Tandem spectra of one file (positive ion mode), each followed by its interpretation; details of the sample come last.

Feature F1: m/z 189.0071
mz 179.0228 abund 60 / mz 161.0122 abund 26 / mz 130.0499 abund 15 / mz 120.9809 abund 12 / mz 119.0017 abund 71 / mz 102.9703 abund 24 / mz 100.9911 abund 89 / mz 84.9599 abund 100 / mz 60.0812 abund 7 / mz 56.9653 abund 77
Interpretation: Probably not a sample metabolite as such: calcium adduct ion, CaC5H9O5+. Estimated probability 0.97. Retention 23 s.

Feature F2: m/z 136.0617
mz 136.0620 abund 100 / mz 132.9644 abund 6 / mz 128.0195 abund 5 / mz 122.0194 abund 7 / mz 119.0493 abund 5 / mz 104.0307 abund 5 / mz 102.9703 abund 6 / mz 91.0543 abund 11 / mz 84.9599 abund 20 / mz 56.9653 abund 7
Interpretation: Best ion formula, uncertain: C5H6N5+. Retention 24 s.

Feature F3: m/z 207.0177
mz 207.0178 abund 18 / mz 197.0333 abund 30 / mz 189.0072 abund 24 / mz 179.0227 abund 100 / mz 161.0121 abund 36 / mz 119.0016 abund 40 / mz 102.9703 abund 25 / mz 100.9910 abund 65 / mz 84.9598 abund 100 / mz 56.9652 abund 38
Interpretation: Probably not a sample metabolite as such: calcium adduct ion, CaC5H11O6+. Estimated probability 0.85. Retention 24 s.

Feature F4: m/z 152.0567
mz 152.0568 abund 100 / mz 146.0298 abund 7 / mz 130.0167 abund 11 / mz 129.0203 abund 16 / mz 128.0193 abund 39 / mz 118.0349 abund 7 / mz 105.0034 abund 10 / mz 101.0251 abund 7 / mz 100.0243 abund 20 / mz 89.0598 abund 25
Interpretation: Ion formula C5H6N5O+; adduct and structure open. Retention 24 s.

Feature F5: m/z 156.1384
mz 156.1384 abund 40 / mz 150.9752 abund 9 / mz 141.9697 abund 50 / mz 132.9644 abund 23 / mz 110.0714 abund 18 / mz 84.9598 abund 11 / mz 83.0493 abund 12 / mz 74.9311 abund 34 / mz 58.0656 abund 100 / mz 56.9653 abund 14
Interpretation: Main product ions: 83.0493 C5H7O+, 58.0656 C3H8N+. C9H18NO+; most likely C9H17NO as [M+H]+. No structure assigned. Retention 25 s.

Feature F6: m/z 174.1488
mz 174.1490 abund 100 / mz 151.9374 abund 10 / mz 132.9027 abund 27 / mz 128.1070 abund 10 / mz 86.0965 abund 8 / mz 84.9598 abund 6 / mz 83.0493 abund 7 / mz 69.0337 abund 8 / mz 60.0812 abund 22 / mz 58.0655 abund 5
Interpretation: Mass differences fit C2H6O to 128.1070. Fragment formulas: 128.1070 C7H14NO+, 60.0812 C3H10N+. C9H20NO2+; most likely C9H20NO2 as [M]+. No structure assigned. Estimated probability 0.77. Retention 25 s.
Chance of each structure for C9H20NO2 [M]+: 0.14 Muscarine, CC1OC(C[N+](C)(C)C)CC1O; 0.86 not listed

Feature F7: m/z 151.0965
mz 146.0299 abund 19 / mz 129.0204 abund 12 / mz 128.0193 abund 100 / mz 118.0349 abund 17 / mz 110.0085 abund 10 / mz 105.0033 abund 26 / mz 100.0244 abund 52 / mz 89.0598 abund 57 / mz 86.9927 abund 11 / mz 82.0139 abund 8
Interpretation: Ion formula C6H15O4+; adduct and structure open. Some main peaks are unassigned, so the spectrum may be mixed. Retention 25 s.

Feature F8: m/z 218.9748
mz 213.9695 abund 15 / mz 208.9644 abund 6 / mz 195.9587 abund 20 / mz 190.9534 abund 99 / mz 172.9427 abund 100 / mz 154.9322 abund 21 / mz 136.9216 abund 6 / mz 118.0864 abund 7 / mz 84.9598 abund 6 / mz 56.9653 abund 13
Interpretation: Reads as inorganic or metal-containing ion. Estimated probability 0.80. Retention 25 s.

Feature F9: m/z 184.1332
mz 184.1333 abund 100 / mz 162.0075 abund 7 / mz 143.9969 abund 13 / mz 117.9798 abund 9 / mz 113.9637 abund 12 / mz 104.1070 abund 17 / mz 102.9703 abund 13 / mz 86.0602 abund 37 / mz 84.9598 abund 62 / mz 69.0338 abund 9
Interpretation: Best ion formula, uncertain: C10H18NO2+. Retention 26 s.

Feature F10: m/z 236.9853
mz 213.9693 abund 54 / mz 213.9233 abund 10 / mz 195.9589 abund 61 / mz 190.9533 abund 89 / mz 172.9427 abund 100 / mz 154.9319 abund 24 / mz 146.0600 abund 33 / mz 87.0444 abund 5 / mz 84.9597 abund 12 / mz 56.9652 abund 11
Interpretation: Reads as inorganic or metal-containing ion. Estimated probability 0.80. Retention 26 s.

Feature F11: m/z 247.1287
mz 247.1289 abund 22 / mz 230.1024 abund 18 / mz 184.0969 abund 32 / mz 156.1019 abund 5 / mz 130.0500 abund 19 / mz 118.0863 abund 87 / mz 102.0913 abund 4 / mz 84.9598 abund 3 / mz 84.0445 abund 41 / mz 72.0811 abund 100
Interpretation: Mass differences fit NH3 to 230.1024, C5H7NO3 to 118.0863. Peaks explained: 118.0863 C5H12NO2+, 84.0445 C4H6NO+, 72.0811 C4H10N+. [M+H]+ of C10H18N2O5, probably gamma-glutamylvaline, CC(C)C(NC(=O)CCC(N)C(=O)O)C(=O)O. Class: Carboxylic acids and derivatives. Estimated probability 0.71. Retention 27 s.
Chance of each structure for C10H18N2O5 [M+H]+: 0.71 gamma-glutamylvaline, CC(C)C(NC(=O)CCC(N)C(=O)O)C(=O)O; 0.04 2-amino-5-[[(1S)-1-carboxybutyl]amino]-5-oxopentanoic acid, CCCC(NC(=O)CCC(N)C(=O)O)C(=O)O; 0.25 not listed

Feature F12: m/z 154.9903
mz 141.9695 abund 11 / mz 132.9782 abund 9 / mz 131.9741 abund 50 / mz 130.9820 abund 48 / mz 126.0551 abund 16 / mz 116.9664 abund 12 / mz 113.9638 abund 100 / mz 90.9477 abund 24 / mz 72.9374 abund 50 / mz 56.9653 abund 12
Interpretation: Reads as inorganic or metal-containing ion. Estimated probability 0.80. Retention 27 s.

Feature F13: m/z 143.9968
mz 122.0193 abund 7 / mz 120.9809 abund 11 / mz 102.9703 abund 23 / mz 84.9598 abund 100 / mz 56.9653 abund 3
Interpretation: Reads as inorganic or metal-containing ion. Estimated probability 0.80. Retention 28 s.

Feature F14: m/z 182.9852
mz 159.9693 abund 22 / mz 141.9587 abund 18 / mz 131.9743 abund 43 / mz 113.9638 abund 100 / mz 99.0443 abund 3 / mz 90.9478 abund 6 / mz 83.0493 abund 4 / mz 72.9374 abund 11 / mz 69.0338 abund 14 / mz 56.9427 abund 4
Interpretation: Reads as inorganic or metal-containing ion. Estimated probability 0.80. Retention 29 s.

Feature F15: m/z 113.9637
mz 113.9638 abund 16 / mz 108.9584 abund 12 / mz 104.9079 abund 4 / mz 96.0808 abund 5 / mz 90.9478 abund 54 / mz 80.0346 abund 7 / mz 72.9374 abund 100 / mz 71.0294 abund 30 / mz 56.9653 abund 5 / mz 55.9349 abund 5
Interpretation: Probably not a sample metabolite as such: iron adduct ion, FeC2H4NO+. Estimated probability 0.97. Retention 29 s.

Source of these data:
Source given for the study: environmental samples
MS platform: Q Exactive
Study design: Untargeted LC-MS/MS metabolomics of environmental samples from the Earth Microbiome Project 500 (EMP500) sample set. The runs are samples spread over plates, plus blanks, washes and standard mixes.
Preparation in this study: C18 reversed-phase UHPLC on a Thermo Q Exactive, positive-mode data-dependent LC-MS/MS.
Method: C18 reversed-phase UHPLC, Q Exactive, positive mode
Project: EMP 500 Metabolomics
